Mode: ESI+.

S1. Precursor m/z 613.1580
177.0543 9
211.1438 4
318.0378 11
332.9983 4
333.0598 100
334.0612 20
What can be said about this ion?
Ion C21H34NaO19+, likely [M+Na]+ of C21H34O19; structure open. Another ion of the same compound would help confirm this. Retention time: 5.0 min.
Annotated peaks: 177.0543 C10H9O3+; 318.0378 C15H10O8+•; 333.0598 C16H13O8+

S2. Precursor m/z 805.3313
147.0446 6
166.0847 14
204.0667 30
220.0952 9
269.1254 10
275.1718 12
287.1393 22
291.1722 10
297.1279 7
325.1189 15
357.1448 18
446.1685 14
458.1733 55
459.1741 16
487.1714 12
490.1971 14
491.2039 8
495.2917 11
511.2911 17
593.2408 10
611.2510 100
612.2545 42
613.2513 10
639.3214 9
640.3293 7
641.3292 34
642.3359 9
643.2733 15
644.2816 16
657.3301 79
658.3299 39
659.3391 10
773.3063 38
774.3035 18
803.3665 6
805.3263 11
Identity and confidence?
Tentatively Ep-PxB-5, C=CC1=C(C)C(=Cc2[nH]c(C3c4[nH]c(Cc5[nH]c(C=O)c(C)c5CCOC5OC(CO)C(O)C(O)C5O)c(C)c4C(=O)C3C(=O)OC)c(CCC(=O)O)c2C)NC1=O or a related isomer (C41H48N4O13, [M+H]+). Class: Tetrapyrroles and derivatives. Retention time: 5.0 min.
Ranked candidates for C41H48N4O13 [M+H]+: Ep-PxB-5, C=CC1=C(C)C(=Cc2[nH]c(C3c4[nH]c(Cc5[nH]c(C=O)c(C)c5CCOC5OC(CO)C(O)C(O)C5O)c(C)c4C(=O)C3C(=O)OC)c(CCC(=O)O)c2C)NC1=O 0.55; C=CC1=C(C)C(=Cc2[nH]c(C3c4[nH]c(Cc5[nH]c(C=O)c(C)c5CCO)c(C)c4C(=O)C3C(=O)OC)c(CCC(=O)OC3OC(CO)C(O)C(O)C3O)c2C)NC1=O (in silico) 0.03; not listed 0.42
Annotated peaks: 147.0446 C9H7O2+; 166.0847 C7H10N4O+•; 269.1254 C13H19NO5+•; 275.1718 C11H23N4O4+; 287.1393 C16H19N2O3+; 325.1189 C18H17N2O4+; 357.1448 C19H21N2O5+; 446.1685 C25H24N3O5+; 458.1733 C31H24NO3+; 487.1714 C24H27N2O9+; 490.1971 C27H28N3O6+; 657.3301 C37H45N4O7+; 805.3263 precursor

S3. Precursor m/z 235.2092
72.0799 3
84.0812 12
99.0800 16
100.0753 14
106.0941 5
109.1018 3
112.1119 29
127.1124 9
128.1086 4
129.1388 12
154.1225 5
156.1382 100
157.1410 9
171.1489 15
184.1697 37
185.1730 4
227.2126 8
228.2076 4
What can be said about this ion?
Formula: undetermined. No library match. Retention time: 5.2 min.

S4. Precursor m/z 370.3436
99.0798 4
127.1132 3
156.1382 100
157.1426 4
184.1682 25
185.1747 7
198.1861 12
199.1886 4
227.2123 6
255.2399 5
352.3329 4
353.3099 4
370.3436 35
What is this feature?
Candidate ion formulas, none certain: C21H44N3O2+ (score 0.55, explains 43%). The first would be C21H43N3O2 as [M+H]+. Assuming C21H44N3O2+: fragments: 227.2123 C13H27N2O+, 156.1382 C9H18NO+. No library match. Retention time: 5.3 min.

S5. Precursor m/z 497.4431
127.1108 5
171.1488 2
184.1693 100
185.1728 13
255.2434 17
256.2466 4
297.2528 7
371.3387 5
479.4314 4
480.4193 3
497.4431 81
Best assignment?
Ion C28H57N4O3+, likely [M+H]+ of C28H56N4O3; structure open. This scan alone may not settle the call. Retention time: 5.7 min.
Annotated peaks: 127.1108 C8H15O+; 184.1693 C11H22NO+; 255.2434 C15H31N2O+; 297.2528 C17H33N2O2+; 497.4431 precursor

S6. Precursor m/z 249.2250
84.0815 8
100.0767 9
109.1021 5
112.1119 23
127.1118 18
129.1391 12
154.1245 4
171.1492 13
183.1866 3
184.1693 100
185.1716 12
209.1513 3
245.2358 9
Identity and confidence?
Formula: undetermined. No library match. Retention time: 5.7 min.

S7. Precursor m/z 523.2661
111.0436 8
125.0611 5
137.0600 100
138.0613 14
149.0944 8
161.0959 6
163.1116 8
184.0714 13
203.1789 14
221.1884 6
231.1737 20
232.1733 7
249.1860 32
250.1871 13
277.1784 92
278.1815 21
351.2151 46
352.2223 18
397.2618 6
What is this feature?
Low-mass fragments fit 163.1116 C11H15O+, 137.0600 C8H9O2+. Formula: undetermined. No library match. Retention time: 5.9 min.

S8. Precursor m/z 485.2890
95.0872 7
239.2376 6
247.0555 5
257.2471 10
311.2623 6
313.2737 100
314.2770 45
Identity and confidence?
Probably LPG 16:0, C22H45O9P, as [M+H]+. Retention time: 6.9 min.
Annotated peaks: 239.2376 C16H31O+; 257.2471 C16H33O2+; 313.2737 C19H37O3+

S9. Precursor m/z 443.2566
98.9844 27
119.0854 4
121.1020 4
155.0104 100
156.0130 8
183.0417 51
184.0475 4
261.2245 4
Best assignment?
Tentative composition C23H40O6P+. Another ion of the same compound would help confirm this. Retention time: 7.0 min.
Annotated peaks: 98.9844 H4O4P+; 119.0854 C9H11+; 155.0104 C3H8O5P+; 183.0417 C5H12O5P+

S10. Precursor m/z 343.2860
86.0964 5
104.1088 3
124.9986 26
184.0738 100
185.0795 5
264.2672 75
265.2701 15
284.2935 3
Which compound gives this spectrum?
Low-mass fragments fit 86.0964 C5H12N+. Candidate ion formulas, none certain: C21H35N4+ (score 0.41, explains 59%). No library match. Retention time: 9.1 min.

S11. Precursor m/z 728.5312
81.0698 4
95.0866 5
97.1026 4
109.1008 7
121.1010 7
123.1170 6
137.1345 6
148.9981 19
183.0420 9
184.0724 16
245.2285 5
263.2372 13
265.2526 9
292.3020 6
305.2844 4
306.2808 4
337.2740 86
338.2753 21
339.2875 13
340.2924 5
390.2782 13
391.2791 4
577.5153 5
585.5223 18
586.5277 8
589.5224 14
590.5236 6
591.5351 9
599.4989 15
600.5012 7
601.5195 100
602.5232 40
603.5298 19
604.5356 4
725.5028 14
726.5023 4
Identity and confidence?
Low-mass fragments fit 123.1170 C9H15+, 121.1010 C9H13+, 109.1008 C8H13+. Formula: undetermined. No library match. Retention time: 10.3 min.

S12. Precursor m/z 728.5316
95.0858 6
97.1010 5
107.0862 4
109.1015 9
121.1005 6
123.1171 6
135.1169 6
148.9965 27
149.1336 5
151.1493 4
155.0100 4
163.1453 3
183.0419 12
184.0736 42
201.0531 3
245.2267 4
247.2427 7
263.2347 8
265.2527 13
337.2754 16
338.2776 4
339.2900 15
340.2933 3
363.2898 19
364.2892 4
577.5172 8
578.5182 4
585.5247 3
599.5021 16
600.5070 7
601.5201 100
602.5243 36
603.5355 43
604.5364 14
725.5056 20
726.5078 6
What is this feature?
Low-mass fragments fit 135.1169 C10H15+, 123.1171 C9H15+, 121.1005 C9H13+, 109.1015 C8H13+, 95.0858 C7H11+. Formula: undetermined. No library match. Retention time: 10.8 min.

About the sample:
Source given for the study: food metagenome
Instrument: maXis
Setting: solid material, frozen
Material: Grain_mixtures_zoo_foods_corn_base
Food category: food_source_plant
Extract: ethanol-water (19:1)
Method: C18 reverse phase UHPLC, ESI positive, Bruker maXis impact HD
Dataset: GFOP - Food - Beverage - Data set 1
MassIVE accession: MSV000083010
